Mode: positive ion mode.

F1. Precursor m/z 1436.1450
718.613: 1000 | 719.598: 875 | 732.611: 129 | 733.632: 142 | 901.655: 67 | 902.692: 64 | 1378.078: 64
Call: Tentative composition C80H161N2O14P2+. This ion alone may not settle the call. Much of the strong signal is not assigned to this ion. RT 1287 s.

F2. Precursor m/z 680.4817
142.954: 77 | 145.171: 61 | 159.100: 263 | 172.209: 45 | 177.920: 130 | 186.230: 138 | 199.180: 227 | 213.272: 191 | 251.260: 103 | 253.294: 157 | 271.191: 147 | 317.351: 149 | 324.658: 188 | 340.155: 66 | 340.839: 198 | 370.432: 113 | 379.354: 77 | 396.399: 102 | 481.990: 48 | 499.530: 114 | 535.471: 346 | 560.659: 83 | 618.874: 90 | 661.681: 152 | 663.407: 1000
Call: Tentative composition C42H67NO4P+. This ion alone may not settle the call. Much of the strong signal is not assigned to this ion. RT 1281 s.

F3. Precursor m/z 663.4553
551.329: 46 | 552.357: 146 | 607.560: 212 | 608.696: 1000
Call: The ion is C42H64O4P+. A better scan would help confirm this. Much of the strong signal is not assigned to this ion. RT 1279 s.

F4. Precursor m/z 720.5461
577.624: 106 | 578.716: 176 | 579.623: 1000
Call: Tentative composition C39H77NO8P+. The selected precursor is its M+2 isotope peak. RT 1261 s.

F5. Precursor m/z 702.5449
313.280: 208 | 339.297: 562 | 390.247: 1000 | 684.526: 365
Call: Tentative composition C39H77NO7P+. A better scan would help confirm this. RT 1310 s.

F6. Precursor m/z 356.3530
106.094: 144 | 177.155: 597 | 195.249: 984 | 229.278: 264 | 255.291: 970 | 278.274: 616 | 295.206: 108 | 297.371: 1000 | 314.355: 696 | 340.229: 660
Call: The ion is C22H46NO2+. Much of the strong signal is not assigned to this ion. RT 1285 s.

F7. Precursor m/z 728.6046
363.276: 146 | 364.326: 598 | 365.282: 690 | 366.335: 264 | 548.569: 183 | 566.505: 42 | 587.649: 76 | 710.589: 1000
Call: Tentative composition C42H82NO8+. A better scan would help confirm this. RT 1271 s.

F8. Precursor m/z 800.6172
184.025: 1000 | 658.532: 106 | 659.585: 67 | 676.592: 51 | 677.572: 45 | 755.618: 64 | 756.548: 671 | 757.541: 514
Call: Tentative composition C45H87NO8P+. A better scan would help confirm this. RT 1304 s.

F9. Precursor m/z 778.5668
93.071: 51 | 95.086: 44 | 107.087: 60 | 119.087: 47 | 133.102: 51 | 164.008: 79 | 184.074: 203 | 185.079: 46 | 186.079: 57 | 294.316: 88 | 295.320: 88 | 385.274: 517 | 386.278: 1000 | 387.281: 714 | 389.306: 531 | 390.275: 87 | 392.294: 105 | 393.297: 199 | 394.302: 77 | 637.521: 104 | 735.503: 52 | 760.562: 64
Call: By mass alone: 133.102 C10H13+, 93.071 C7H9+. RT 1299 s.

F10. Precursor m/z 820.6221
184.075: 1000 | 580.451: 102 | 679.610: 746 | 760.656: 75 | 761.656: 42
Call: Tentative composition C48H87NO7P+. RT 1285 s.

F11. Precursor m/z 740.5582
95.086: 57 (C7H11+) | 97.065: 48 (C6H9O+) | 109.102: 47 (C8H13+) | 121.102: 48 (C9H13+) | 135.117: 44 (C10H15+) | 146.982: 1000 (C2H5NaO4P+) | 164.009: 70 (C2H8NNaO4P+) | 279.269: 327 (C19H35O+) | 535.510: 248 (C35H67O3+) | 557.492: 120 | 577.521: 52 (C37H69O4+) | 599.503: 60 | 681.486: 834 (C37H71NaO7P+) | 740.559: 146 (C40H80NNaO7P+ (precursor))
Call: Ion C40H80NNaO7P+, likely [M+Na]+ of C40H80NO7P; structure open. Estimated probability 0.88. RT 1284 s.

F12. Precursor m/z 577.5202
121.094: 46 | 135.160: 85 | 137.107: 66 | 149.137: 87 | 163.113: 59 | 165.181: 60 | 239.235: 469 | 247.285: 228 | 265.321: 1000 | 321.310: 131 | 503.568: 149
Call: Tentative composition C37H69O4+. Much of the strong signal is not assigned to this ion. RT 1260 s.

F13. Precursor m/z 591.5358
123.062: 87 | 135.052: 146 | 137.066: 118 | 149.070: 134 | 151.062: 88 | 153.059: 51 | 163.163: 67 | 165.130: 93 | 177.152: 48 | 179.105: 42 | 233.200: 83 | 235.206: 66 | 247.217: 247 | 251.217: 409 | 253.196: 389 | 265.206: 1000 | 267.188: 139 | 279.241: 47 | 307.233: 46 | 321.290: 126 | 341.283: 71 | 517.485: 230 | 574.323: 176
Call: Tentative composition C38H71O4+. A better scan would help confirm this. Much of the strong signal is not assigned to this ion. RT 1311 s.

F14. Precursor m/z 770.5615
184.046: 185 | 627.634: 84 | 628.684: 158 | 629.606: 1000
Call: Tentative composition C43H79NO8P+. The selected precursor is its M+2 isotope peak. RT 1273 s.

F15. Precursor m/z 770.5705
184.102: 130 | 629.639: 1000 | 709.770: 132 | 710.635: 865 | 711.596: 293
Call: Tentative composition C43H81NO8P+. Much of the strong signal is not assigned to this ion. RT 1310 s.

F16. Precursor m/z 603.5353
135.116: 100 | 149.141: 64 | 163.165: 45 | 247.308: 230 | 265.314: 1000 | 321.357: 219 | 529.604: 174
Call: Tentative composition C39H71O4+. Much of the strong signal is not assigned to this ion. RT 1267 s.

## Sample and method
Organism or sample type: Homo sapiens
Mass spectrometer: LTQ Orbitrap Velos
Strain: HEK293T
Time: 48 h
Material: cells
Treatment: viral protein orf6 plasmid
Data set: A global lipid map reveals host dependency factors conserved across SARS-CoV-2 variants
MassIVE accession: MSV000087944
